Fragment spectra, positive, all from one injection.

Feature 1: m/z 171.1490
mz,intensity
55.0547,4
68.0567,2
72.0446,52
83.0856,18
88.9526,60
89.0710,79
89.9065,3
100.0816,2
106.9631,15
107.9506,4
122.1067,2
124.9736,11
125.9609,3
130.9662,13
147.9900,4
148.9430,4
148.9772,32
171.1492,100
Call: C9H19N2O+; most likely C9H18N2O as [M+H]+. No structure assigned. RT 409 s.
Candidates for C9H18N2O [M+H]+, with the chance of each: 3-Cyclohexyl-1,1-dimethylurea, CN(C)C(=O)NC1CCCCC1 (0.31); 1-Cyclohexyl-3-ethylurea, CCNC(=O)NC1CCCCC1 (0.04); other (0.65)
Assigned peaks: 171.1492 C9H19N2O+ precursor; 89.0710 C3H9N2O+; 83.0856 C6H11+; 72.0446 C3H6NO+; 55.0547 C4H7+

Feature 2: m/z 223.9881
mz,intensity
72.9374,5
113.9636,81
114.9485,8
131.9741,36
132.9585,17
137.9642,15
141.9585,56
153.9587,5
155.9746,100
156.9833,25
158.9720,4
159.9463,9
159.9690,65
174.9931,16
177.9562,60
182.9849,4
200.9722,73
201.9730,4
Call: Likely inorganic or metal-containing ion. RT 393 s.

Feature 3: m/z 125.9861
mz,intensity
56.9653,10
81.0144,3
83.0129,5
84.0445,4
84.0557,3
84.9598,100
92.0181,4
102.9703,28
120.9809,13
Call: Reads as calcium adduct ion (CaC3H4NO2+). RT 403 s.

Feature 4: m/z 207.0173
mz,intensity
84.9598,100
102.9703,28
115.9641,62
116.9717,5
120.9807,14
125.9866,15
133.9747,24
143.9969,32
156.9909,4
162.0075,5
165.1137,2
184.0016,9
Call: Likely inorganic or metal-containing ion. RT 410 s.

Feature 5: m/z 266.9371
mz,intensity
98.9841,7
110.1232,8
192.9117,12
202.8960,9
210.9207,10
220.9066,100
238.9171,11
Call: Likely inorganic or metal-containing ion. RT 415 s.

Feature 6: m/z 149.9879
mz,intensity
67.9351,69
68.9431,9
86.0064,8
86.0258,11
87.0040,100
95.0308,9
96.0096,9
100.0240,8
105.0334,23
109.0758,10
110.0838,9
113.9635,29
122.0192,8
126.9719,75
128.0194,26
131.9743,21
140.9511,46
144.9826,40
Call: Likely inorganic or metal-containing ion. This scan alone may not settle the call. RT 413 s.

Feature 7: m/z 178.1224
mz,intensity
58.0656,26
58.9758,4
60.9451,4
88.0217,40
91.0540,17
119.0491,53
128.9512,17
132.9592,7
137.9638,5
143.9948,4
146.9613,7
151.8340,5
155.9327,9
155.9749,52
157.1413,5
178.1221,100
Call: Ion formula C11H16NO+; adduct and structure open. RT 394 s.

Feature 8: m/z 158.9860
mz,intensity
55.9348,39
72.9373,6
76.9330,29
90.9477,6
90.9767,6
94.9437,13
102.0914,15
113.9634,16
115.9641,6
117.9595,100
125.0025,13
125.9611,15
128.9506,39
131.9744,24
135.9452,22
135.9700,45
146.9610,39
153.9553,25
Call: Likely inorganic or metal-containing ion. RT 411 s.

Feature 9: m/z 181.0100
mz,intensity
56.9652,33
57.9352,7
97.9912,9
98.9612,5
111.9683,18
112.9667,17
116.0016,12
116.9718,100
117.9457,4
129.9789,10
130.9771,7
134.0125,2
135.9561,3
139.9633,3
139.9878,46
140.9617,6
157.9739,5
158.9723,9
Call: Likely inorganic or metal-containing ion. RT 421 s.

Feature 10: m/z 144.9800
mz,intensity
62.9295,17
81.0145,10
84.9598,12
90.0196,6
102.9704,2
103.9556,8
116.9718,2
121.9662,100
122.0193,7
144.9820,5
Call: Likely inorganic or metal-containing ion. RT 411 s.

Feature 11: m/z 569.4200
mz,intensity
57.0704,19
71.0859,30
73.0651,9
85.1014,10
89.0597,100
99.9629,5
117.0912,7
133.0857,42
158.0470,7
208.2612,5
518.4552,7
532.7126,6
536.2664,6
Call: Tentatively CCCCCCCCCCCOCCOCCOCCOCCOCCOCCOCCOCCOCCO or a related isomer (C29H60O10, [M+H]+). Likely class: Organooxygen compounds. RT 394 s.
Candidates for C29H60O10 [M+H]+, with the chance of each: CCCCCCCCCCCOCCOCCOCCOCCOCCOCCOCCOCCOCCO (0.51); other (0.49)
Assigned peaks: 133.0857 C6H13O3+; 117.0912 C6H13O2+; 89.0597 C4H9O2+; 85.1014 C6H13+; 73.0651 C4H9O+; 71.0859 C5H11+; 57.0704 C4H9+

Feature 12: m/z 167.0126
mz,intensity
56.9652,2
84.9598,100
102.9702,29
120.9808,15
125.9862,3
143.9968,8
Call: Likely inorganic or metal-containing ion. RT 396 s.

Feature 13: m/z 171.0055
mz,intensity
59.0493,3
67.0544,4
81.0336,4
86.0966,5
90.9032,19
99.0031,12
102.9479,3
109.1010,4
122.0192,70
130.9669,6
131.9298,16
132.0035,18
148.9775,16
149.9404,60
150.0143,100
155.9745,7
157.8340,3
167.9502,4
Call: Ion formula probably C8H4NaO3+. Another ion of the same compound would help confirm this. Much of the strong signal is not assigned to this ion. RT 417 s.

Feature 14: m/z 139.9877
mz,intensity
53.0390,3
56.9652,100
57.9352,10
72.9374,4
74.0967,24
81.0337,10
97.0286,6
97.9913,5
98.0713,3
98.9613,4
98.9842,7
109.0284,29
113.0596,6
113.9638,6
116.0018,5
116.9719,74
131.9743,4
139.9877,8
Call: Likely inorganic or metal-containing ion. This scan alone may not settle the call. RT 396 s.

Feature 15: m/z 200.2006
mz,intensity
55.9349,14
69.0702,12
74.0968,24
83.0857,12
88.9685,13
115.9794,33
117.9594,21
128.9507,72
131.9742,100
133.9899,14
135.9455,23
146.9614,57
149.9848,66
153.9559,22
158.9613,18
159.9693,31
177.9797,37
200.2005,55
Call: Ion formula probably C12H26NO+. The call may need more than this one scan. Much of the strong signal is not assigned to this ion. RT 417 s.

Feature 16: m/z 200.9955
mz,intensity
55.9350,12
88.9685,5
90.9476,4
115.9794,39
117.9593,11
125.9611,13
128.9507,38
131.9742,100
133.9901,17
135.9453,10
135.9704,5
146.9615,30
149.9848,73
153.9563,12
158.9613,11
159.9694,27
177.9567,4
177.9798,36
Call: Likely inorganic or metal-containing ion. RT 401 s.

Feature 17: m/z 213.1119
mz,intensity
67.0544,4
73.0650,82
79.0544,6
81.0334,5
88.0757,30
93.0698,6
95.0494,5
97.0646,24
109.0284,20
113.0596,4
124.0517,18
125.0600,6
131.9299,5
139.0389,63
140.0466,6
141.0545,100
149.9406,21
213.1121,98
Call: C11H17O4+; most likely C11H16O4 as [M+H]+. No structure assigned. RT 398 s.
Assigned peaks: 213.1121 C11H17O4+ precursor; 141.0545 C7H9O3+; 139.0389 C7H7O3+; 125.0600 C7H9O2+; 124.0517 C7H8O2+•; 113.0596 C6H9O2+; 109.0284 C6H5O2+; 97.0646 C6H9O+; 95.0494 C6H7O+; 93.0698 C7H9+; 81.0334 C5H5O+; 79.0544 C6H7+; 73.0650 C4H9O+; 67.0544 C5H7+

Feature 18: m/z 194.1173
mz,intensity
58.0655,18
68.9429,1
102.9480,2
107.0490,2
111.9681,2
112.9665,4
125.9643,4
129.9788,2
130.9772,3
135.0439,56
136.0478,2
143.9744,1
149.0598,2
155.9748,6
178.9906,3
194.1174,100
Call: Ion formula C11H16NO2+; adduct and structure open. This scan alone may not settle the call. RT 422 s.
Assigned peaks: 194.1174 C11H16NO2+ precursor; 135.0439 C8H7O2+; 58.0655 C3H8N+

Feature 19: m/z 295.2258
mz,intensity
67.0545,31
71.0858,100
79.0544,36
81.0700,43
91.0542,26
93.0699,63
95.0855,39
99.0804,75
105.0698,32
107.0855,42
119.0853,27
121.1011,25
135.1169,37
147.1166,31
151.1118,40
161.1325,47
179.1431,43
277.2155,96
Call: C18H31O3+; most likely C18H30O3 as [M+H]+. No structure assigned. RT 399 s.
Assigned peaks: 277.2155 C18H29O2+; 179.1431 C12H19O+; 161.1325 C12H17+; 151.1118 C10H15O+; 147.1166 C11H15+; 135.1169 C10H15+; 121.1011 C9H13+; 119.0853 C9H11+; 107.0855 C8H11+; 105.0698 C8H9+; 99.0804 C6H11O+; 95.0855 C7H11+; 93.0699 C7H9+; 91.0542 C7H7+; 81.0700 C6H9+; 79.0544 C6H7+; 71.0858 C5H11+; 67.0545 C5H7+

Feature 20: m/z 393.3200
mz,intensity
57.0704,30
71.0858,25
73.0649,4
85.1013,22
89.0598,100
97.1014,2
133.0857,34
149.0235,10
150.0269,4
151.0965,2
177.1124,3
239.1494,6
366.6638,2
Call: Likely 2-[2-[2-[2-(2-undecoxyethoxy)ethoxy]ethoxy]ethoxy]ethanol, CCCCCCCCCCCOCCOCCOCCOCCOCCO or a close isomer (C21H44O6, [M+H]+). Likely class: Organooxygen compounds. RT 395 s.
Candidates for C21H44O6 [M+H]+, with the chance of each: 2-[2-[2-[2-(2-undecoxyethoxy)ethoxy]ethoxy]ethoxy]ethanol, CCCCCCCCCCCOCCOCCOCCOCCOCCO (0.71); other (0.29)
Assigned peaks: 239.1494 C10H23O6+; 85.1013 C6H13+; 71.0858 C5H11+; 57.0704 C4H9+

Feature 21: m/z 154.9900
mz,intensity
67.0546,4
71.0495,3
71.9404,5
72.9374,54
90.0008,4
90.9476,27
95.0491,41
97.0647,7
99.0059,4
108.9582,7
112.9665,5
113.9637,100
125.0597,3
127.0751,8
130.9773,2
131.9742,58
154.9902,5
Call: Likely inorganic or metal-containing ion. RT 421 s.

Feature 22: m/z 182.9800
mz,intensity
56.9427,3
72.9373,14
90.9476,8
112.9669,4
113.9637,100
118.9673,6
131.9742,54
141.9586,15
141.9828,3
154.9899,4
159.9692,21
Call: Likely inorganic or metal-containing ion. RT 395 s.

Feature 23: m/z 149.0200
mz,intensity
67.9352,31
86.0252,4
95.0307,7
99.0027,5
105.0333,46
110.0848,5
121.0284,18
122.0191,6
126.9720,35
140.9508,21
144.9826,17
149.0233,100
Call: Ion formula probably C8H5O3+. RT 393 s.

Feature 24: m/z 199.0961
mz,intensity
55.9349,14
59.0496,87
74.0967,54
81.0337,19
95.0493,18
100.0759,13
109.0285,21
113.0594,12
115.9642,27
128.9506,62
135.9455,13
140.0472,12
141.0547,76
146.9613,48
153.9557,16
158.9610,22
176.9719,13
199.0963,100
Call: Ion formula C10H15O4+; adduct and structure open. This scan alone may not settle the call. RT 404 s.

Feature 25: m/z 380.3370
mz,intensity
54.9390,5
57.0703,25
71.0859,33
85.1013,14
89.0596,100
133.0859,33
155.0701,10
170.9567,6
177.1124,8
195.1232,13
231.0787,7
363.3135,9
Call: Likely 3,6,9,12-Tetraoxatetracosan-1-ol, CCCCCCCCCCCCOCCOCCOCCOCCO or a close isomer (C20H42O5, [M+NH4]+). Likely class: Organooxygen compounds. RT 419 s.
Candidates for C20H42O5 [M+NH4]+, with the chance of each: 3,6,9,12-Tetraoxatetracosan-1-ol, CCCCCCCCCCCCOCCOCCOCCOCCO (0.79); 2-[2-[2-[2-(5-methylundecoxy)ethoxy]ethoxy]ethoxy]ethanol, CCCCCCC(C)CCCCOCCOCCOCCOCCO (0.05); other (0.16)
Assigned peaks: 195.1232 C8H19O5+; 85.1013 C6H13+; 71.0859 C5H11+; 57.0703 C4H9+

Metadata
Source: Homo sapiens
Mass spectrometer: Q Exactive
Study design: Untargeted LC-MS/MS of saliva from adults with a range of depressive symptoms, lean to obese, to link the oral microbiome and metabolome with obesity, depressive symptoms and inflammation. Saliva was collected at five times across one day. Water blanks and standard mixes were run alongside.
Run details: extract: 80% methanol; time: waking; material: saliva
Title: SEED - Saliva Dataset
Tags: saliva, human, SEED
